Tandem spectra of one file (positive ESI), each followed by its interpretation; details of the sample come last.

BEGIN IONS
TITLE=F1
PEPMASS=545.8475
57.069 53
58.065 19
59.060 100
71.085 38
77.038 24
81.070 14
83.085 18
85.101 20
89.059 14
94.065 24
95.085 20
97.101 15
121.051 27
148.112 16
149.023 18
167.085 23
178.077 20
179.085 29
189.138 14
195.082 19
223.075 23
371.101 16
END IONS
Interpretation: Fragments with one fitting formula: 97.101 C7H13+, 94.065 C6H8N+, 89.059 C4H9O2+, 85.101 C6H13+, 83.085 C6H11+, 81.070 C6H9+, 77.038 C6H5+, 71.085 C5H11+, 59.060 C2H7N2+, 58.065 C3H8N+. Retention time: 1021 s.

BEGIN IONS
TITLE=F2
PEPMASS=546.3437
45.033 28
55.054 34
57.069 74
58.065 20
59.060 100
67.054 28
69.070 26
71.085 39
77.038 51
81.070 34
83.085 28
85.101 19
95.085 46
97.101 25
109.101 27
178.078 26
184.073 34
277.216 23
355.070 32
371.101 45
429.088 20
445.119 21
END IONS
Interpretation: Fragments with one fitting formula: 109.101 C8H13+, 97.101 C7H13+, 95.085 C7H11+, 85.101 C6H13+, 83.085 C6H11+, 81.070 C6H9+, 71.085 C5H11+, 69.070 C5H9+, 59.060 C2H7N2+, 58.065 C3H8N+. Retention time: 1022 s.

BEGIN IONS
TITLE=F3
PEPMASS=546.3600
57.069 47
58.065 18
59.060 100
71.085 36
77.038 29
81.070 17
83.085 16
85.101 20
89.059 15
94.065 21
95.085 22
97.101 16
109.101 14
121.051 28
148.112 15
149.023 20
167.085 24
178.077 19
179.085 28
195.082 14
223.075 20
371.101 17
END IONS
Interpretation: Fragments with one fitting formula: 148.112 C10H14N+, 109.101 C8H13+, 97.101 C7H13+, 94.065 C6H8N+, 85.101 C6H13+, 83.085 C6H11+, 81.070 C6H9+, 71.085 C5H11+, 59.060 C2H7N2+, 58.065 C3H8N+. Retention time: 1022 s.

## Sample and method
Study organism: Water
Sample: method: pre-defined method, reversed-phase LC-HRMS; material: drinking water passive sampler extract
Keywords: Network
Repository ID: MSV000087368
